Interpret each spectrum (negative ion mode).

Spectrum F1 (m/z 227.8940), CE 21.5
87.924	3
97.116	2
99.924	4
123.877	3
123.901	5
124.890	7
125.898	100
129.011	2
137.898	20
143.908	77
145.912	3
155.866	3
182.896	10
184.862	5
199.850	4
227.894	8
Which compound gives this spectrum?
Reads as inorganic or metal-containing ion. Estimated probability 0.80. RT = 0.0 min

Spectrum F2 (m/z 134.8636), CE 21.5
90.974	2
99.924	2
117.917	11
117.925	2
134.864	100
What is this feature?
Reads as inorganic or metal-containing ion. A better scan would help confirm this. Estimated probability 0.78. The spectrum may be mixed. RT = 0.1 min

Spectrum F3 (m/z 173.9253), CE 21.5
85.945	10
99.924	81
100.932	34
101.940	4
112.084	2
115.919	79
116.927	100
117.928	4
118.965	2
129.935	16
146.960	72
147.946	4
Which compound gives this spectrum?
Reads as inorganic or metal-containing ion. Estimated probability 0.80. RT = 0.0 min

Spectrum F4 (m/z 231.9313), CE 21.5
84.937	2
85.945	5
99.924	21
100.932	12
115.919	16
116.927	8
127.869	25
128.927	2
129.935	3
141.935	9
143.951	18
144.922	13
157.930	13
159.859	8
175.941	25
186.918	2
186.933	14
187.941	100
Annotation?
Reads as inorganic or metal-containing ion. Estimated probability 0.80. RT = 0.0 min

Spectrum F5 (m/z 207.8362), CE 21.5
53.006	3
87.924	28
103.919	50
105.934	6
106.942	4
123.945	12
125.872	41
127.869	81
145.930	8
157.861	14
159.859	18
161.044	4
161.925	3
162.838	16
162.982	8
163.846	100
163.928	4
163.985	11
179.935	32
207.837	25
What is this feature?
Reads as inorganic or metal-containing ion. Estimated probability 0.80. The spectrum may be mixed. RT = 0.1 min

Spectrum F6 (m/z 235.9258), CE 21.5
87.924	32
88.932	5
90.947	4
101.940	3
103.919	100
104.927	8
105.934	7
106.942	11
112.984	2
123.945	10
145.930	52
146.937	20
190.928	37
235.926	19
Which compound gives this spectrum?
Reads as inorganic or metal-containing ion. Estimated probability 0.80. RT = 0.0 min

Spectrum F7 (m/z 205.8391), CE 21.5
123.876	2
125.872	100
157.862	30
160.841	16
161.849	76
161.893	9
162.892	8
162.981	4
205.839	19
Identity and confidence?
Reads as inorganic or metal-containing ion. Estimated probability 0.80. RT = 0.1 min

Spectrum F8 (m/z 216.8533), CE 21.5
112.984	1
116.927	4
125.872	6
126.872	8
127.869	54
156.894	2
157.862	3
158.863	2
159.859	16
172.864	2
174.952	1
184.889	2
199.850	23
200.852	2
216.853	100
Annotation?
Reads as inorganic or metal-containing ion. Estimated probability 0.80. RT = 0.0 min

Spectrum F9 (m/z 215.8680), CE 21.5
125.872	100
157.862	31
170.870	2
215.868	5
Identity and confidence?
Reads as inorganic or metal-containing ion. Estimated probability 0.80. RT = 0.0 min

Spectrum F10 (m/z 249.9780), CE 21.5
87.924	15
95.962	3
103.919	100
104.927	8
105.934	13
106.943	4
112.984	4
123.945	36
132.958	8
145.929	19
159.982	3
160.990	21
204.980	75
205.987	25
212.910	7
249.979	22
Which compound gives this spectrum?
Reads as inorganic or metal-containing ion. Estimated probability 0.80. RT = 0.0 min

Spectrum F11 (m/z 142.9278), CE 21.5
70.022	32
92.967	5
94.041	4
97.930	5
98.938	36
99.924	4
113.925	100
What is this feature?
Reads as inorganic or metal-containing ion. Estimated probability 0.80. RT = 0.1 min

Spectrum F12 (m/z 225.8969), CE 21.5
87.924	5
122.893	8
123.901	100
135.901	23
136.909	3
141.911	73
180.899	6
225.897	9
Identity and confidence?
Reads as inorganic or metal-containing ion. Estimated probability 0.80. RT = 0.0 min

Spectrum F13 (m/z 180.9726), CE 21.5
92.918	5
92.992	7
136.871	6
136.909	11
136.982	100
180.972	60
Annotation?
Reads as inorganic or metal-containing ion. Estimated probability 0.80. RT = 0.1 min

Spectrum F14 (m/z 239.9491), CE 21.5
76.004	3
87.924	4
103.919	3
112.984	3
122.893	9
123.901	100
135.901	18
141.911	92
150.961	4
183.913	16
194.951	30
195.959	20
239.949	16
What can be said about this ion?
Reads as inorganic or metal-containing ion. Estimated probability 0.80. RT = 0.1 min

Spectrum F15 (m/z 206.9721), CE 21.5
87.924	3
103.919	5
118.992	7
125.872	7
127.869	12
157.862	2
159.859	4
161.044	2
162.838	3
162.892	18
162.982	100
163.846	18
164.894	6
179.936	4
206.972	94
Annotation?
Reads as inorganic or metal-containing ion. Estimated probability 0.80. RT = 0.1 min

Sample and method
Source: Solanum lycopersicum
Mass spectrometer: Thermo Q Exactive Plus Orbitrap
Method: C30 reversed phase, negative mode
Strain: Moneymaker
Extract: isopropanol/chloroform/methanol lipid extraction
Material: roots
Treatment: hypoxia (48 h waterlogging)
Sample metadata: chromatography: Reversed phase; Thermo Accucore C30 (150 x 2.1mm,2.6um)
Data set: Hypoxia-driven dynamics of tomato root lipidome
